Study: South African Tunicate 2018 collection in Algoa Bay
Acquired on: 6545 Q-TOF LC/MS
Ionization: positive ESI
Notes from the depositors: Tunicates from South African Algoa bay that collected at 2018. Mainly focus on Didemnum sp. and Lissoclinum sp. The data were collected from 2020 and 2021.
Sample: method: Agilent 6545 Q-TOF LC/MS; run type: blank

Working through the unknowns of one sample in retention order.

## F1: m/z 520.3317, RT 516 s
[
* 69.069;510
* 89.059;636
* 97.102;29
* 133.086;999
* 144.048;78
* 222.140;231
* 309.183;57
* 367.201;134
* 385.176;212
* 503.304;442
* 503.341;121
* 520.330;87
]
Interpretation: Likely undecaethylene glycol, OCCOCCOCCOCCOCCOCCOCCOCCOCCOCCOCCO (C22H46O12, [M+NH4]+). Estimated probability 0.83.
Ranked candidates for C22H46O12 [M+NH4]+: undecaethylene glycol, OCCOCCOCCOCCOCCOCCOCCOCCOCCOCCOCCO, p=0.83; not listed, p=0.17
Annotated peaks: m/z 69.069 C5H9+; m/z 89.059 C4H9O2+ (piece *CCOCCO); m/z 133.086 C6H13O3+ (piece *CCOCCOCCO); m/z 222.140 C17H18+•; m/z 503.304 C22H47O12+; m/z 520.330 C22H50NO12+ precursor

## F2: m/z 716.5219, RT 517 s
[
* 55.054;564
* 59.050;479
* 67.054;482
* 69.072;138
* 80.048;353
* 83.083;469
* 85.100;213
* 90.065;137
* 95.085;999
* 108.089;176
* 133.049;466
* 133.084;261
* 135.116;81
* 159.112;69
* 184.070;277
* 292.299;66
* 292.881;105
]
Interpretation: Ion C39H75NO8P+, likely [M+NH4]+ of C39H71O8P; structure open. Estimated probability 0.73.
Annotated peaks: m/z 55.054 C4H7+; m/z 59.050 C3H7O+; m/z 67.054 C5H7+; m/z 95.085 C7H11+; m/z 133.049 C5H9O4+; m/z 292.299 C20H38N+

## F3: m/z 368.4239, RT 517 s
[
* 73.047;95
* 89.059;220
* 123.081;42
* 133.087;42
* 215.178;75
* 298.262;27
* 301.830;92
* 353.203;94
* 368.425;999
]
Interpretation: Tentative composition C25H54N+. A better scan would help confirm this.

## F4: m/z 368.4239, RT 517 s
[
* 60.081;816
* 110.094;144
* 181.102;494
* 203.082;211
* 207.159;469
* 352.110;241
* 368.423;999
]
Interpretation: Ion formula C25H54N+; adduct and structure open. A better scan would help confirm this.

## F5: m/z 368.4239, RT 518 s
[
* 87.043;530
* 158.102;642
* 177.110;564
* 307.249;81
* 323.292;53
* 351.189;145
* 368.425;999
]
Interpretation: Tentative composition C25H54N+. A better scan would help confirm this. Much of the strong signal is not assigned to this ion.

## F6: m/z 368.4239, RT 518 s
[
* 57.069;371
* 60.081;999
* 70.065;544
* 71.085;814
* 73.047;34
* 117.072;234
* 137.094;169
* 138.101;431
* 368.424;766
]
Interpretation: Tentative composition C25H54N+. Estimated probability 0.69.
Ranked candidates: N,N-dimethyltricosan-1-amine, CCCCCCCCCCCCCCCCCCCCCCCN(C)C as [M+H]+, p=0.12; docosyl(trimethyl)azanium, CCCCCCCCCCCCCCCCCCCCCC[N+](C)(C)C as [M]+, p=0.08; not listed, p=0.80
Annotated peaks: m/z 57.069 C4H9+; m/z 60.081 C3H10N+; m/z 71.085 C5H11+; m/z 368.424 C25H54N+ precursor

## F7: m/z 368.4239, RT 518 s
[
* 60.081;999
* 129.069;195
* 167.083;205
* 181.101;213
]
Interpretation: [M]+ of C25H54N; probably docosyl(trimethyl)azanium, CCCCCCCCCCCCCCCCCCCCCC[N+](C)(C)C or a near isomer. A better scan would help confirm this. Estimated probability 0.72.
Ranked candidates for C25H54N [M]+: docosyl(trimethyl)azanium, CCCCCCCCCCCCCCCCCCCCCC[N+](C)(C)C, p=0.72; not listed, p=0.28
Annotated peaks: m/z 60.081 C3H10N+

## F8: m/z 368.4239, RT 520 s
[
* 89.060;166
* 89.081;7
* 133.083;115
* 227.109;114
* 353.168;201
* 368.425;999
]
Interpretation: Tentative composition C25H54N+. A better scan would help confirm this.

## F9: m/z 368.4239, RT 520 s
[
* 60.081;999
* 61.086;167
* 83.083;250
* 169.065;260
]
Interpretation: [M]+ of C25H54N; probably docosyl(trimethyl)azanium, CCCCCCCCCCCCCCCCCCCCCC[N+](C)(C)C or a near isomer. Class: Organonitrogen compounds. A better scan would help confirm this. Estimated probability 0.73.
Ranked candidates for C25H54N [M]+: docosyl(trimethyl)azanium, CCCCCCCCCCCCCCCCCCCCCC[N+](C)(C)C, p=0.73; not listed, p=0.27
Annotated peaks: m/z 60.081 C3H10N+

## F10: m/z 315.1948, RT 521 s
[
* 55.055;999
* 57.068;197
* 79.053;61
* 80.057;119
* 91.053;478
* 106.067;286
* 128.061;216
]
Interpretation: Ion formula C20H27O3+; adduct and structure open. A better scan would help confirm this. Estimated probability 0.93.
Annotated peaks: m/z 55.055 C4H7+; m/z 91.053 C7H7+

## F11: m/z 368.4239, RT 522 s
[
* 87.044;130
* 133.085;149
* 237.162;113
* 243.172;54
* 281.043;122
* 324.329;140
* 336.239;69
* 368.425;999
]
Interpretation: Tentative composition C25H54N+. A better scan would help confirm this.

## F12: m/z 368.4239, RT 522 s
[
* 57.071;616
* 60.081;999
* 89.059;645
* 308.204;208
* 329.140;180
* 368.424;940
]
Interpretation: Tentative composition C25H54N+. A better scan would help confirm this.

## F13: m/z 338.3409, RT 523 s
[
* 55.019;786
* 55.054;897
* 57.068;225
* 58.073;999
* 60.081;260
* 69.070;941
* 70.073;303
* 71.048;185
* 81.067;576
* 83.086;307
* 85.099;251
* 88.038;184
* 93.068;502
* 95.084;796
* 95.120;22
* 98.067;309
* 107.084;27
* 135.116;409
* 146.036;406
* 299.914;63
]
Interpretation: Tentative composition C22H44NO+.

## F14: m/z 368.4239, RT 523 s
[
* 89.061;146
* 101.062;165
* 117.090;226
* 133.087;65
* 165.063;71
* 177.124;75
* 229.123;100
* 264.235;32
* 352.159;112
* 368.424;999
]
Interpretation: Tentative composition C25H54N+. A better scan would help confirm this.

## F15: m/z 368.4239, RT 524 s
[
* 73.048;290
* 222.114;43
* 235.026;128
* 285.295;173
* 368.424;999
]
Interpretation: Tentative composition C25H54N+. A better scan would help confirm this.
